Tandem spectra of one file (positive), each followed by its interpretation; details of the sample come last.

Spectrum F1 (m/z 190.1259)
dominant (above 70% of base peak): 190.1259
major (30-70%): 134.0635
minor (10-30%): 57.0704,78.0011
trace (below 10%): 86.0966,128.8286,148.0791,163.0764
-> Mass differences fit C3H6 to 148.0791, C4H8 to 134.0635. C9H20NOS+; most likely C9H19NOS as [M+H]+. No structure assigned. Retention 241 s.

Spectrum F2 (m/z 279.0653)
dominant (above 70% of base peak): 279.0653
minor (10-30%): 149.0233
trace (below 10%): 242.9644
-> Tentative composition C17H11O4+. This scan alone may not settle the call. Retention 271 s.

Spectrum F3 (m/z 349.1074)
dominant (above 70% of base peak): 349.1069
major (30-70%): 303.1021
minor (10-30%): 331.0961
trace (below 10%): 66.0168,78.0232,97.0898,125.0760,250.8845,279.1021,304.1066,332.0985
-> Mass differences fit H2O to 331.0961, CH2O2 to 303.1021. Ion formula C21H17O5+; adduct and structure open. This scan alone may not settle the call. Retention 277 s.
Chance of each structure for C21H16O5 [M+H]+: Cc1cc2oc(=O)c(CC(=O)O)c(C)c2c2occ(-c3ccccc3)c12 (18%); Cc1c(CC(=O)O)c(=O)oc2c(C)c3occ(-c4ccccc4)c3cc12 (11%); Cc1ccc(-c2coc3cc4oc(=O)c(CC(=O)O)c(C)c4cc23)cc1 (3%); something else (68%)

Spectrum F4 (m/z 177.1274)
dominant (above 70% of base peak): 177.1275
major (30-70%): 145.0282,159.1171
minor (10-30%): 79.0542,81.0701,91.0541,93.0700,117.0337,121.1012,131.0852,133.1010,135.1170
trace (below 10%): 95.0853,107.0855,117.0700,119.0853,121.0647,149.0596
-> Mass differences fit H2O to 159.1171, C2H2O to 135.1170, C2H6O to 131.0852, C4H8 to 121.0647. Ion formula C12H17O+; adduct and structure open. Retention 270 s.

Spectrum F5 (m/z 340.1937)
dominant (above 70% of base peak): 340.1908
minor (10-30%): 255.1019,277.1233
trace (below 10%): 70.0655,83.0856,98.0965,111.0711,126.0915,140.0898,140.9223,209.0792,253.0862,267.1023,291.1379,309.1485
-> By mass alone: 126.0915 C7H12NO+, 98.0965 C6H12N+, 83.0856 C6H11+. Retention 225 s.

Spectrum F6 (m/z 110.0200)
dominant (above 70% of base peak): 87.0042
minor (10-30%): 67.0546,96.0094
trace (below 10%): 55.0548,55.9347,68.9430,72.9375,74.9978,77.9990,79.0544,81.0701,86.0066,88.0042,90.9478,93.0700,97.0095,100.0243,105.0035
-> No annotation. Retention 269 s.

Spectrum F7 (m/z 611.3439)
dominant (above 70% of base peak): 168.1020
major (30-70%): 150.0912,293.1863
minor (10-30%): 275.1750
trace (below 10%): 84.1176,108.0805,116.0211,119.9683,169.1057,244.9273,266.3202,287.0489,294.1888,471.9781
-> C33H47N4O7+; most likely C33H46N4O7 as [M+H]+. No structure assigned. This scan alone may not settle the call. Retention 270 s.

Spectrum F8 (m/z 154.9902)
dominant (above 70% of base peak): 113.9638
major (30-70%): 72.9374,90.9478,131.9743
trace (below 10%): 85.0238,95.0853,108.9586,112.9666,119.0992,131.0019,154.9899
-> Reads as inorganic or metal-containing ion. Retention 254 s.

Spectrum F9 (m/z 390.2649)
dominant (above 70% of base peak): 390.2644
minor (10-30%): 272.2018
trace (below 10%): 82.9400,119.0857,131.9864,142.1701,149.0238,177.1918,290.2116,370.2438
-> Tentative composition C23H36NO4+. This scan alone may not settle the call. Retention 252 s.

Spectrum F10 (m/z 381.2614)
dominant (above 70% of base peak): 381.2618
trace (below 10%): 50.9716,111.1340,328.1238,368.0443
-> Tentative composition C20H38NaO5+. This scan alone may not settle the call. Retention 261 s.

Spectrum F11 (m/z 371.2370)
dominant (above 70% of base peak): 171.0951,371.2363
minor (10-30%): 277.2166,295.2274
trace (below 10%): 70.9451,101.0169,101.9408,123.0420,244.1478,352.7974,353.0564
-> Candidate ion formulas, none certain: C19H35N2O3S+, score 0.09. Retention 279 s.

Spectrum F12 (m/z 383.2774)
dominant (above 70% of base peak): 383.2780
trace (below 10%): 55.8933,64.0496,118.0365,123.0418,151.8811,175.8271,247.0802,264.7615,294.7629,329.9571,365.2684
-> Tentative composition C20H40NaO5+. This scan alone may not settle the call. Retention 218 s.

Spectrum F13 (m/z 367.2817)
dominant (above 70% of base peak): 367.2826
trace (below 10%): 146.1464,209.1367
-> Tentative composition C20H40NaO4+. This scan alone may not settle the call. Retention 272 s.

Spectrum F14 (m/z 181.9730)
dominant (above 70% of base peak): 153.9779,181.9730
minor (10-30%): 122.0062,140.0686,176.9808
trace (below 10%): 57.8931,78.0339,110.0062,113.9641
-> Mass differences fit CO to 153.9779. C7H4NOS2+; most likely C7H3NOS2 as [M+H]+. No structure assigned. Retention 250 s.

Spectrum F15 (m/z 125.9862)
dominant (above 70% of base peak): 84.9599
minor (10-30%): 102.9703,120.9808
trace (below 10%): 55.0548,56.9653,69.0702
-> Likely calcium adduct ion: CaC3H4NO2+. Retention 271 s.

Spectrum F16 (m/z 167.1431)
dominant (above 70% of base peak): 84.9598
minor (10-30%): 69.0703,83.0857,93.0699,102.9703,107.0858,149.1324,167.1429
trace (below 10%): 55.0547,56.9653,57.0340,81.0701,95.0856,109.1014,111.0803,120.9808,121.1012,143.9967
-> Mass differences fit H2O to 149.1324. Ion formula C11H19O+; adduct and structure open. Much of the strong signal is not assigned to this ion. Retention 253 s.

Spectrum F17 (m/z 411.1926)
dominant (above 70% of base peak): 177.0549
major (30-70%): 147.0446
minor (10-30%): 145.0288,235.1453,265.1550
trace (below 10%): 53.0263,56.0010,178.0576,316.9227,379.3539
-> Likely COc1cc(C=CC(=O)NCCCCNC(=O)C=Cc2ccc(O)cc2)ccc1O (C23H26N2O5, [M+H]+). Retention 223 s.
Chance of each structure for C23H26N2O5 [M+H]+: COc1cc(C=CC(=O)NCCCCNC(=O)C=Cc2ccc(O)cc2)ccc1O (71%); Coumaroyl feruloylputrescine, COc1cc(C=CC(=O)N(CCCCN)C(=O)C=Cc2ccc(O)cc2)ccc1O (4%); something else (25%)

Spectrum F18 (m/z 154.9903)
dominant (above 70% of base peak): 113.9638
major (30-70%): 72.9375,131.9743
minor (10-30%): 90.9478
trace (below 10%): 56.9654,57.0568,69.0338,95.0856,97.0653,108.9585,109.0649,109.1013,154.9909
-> Reads as inorganic or metal-containing ion. Retention 223 s.

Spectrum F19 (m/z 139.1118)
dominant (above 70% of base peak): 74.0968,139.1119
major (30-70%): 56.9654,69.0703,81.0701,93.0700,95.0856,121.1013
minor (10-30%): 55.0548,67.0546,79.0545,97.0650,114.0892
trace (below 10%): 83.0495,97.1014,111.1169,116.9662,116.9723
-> Mass differences fit H2O to 121.1013, C3H6 to 97.0650, C2H6O to 93.0700. Ion formula C9H15O+; adduct and structure open. Retention 221 s.
Chance of each structure: Trans,cis-2,6-Nonadienal, CCC=CCCC=CC=O as [M+H]+ (10%); 4-Hydroxynonenal, CCCCCC(O)C=CC=O as [M+H-H2O]+ (5%); 2-prop-2-enylcyclohexan-1-one, C=CCC1CCCCC1=O as [M+H]+ (3%); something else (82%)

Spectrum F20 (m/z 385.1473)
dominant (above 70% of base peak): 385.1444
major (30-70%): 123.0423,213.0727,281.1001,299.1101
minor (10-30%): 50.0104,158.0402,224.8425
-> Likely CC(O)CC(=O)OC(C)CC(=O)OC(C)CC(=O)OC(C)CC(=O)O (C16H26O9, [M+Na]+). This scan alone may not settle the call. Retention 223 s.
Chance of each structure for C16H26O9 [M+Na]+: CC(O)CC(=O)OC(C)CC(=O)OC(C)CC(=O)OC(C)CC(=O)O (74%); something else (26%)

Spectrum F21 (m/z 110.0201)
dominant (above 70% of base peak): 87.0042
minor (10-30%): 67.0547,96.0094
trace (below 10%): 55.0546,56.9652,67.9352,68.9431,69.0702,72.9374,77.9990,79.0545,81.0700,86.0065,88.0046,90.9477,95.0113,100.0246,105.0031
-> No confident match or formula. Retention 238 s.

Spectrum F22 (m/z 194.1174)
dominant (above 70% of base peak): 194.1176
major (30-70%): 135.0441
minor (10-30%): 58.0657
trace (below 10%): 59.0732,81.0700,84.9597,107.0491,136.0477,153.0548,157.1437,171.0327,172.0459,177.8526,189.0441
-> Mass differences fit C3H9N to 135.0441. Tentatively (4-carboxyphenyl)methyl-trimethylazanium, C[N+](C)(C)Cc1ccc(C(=O)O)cc1 (C11H16NO2, [M]+). Retention 249 s.
Chance of each structure for C11H16NO2 [M]+: (4-carboxyphenyl)methyl-trimethylazanium, C[N+](C)(C)Cc1ccc(C(=O)O)cc1 (55%); (3-carboxyphenyl)methyl-trimethylazanium, C[N+](C)(C)Cc1cccc(C(=O)O)c1 (6%); something else (39%)

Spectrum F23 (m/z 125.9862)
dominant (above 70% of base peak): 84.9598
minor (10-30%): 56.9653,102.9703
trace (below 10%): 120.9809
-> Likely calcium adduct ion: CaC3H4NO2+. Retention 231 s.

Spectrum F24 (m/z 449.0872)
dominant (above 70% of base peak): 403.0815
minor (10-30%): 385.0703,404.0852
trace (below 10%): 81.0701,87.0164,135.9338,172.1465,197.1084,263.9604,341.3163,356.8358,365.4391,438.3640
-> Mass differences fit CH2O2 to 403.0815. Tentative composition C24H17O9+. This scan alone may not settle the call. Retention 225 s.

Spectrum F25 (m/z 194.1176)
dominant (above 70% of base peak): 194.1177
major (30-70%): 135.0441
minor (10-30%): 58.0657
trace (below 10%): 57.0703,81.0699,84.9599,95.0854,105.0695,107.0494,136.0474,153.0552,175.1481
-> Mass differences fit C3H9N to 135.0441. Tentatively (4-carboxyphenyl)methyl-trimethylazanium, C[N+](C)(C)Cc1ccc(C(=O)O)cc1 (C11H16NO2, [M]+). Retention 280 s.
Chance of each structure for C11H16NO2 [M]+: (4-carboxyphenyl)methyl-trimethylazanium, C[N+](C)(C)Cc1ccc(C(=O)O)cc1 (56%); (3-carboxyphenyl)methyl-trimethylazanium, C[N+](C)(C)Cc1cccc(C(=O)O)c1 (6%); something else (38%)

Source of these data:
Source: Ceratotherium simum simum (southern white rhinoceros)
Instrument: Q Exactive
Material: feces
Sex: male
Health: healthy
Method: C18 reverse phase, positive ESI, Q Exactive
Extract: methanol-water (1:1)
Data set: SD Zoo - Rhino fecal samples 2019
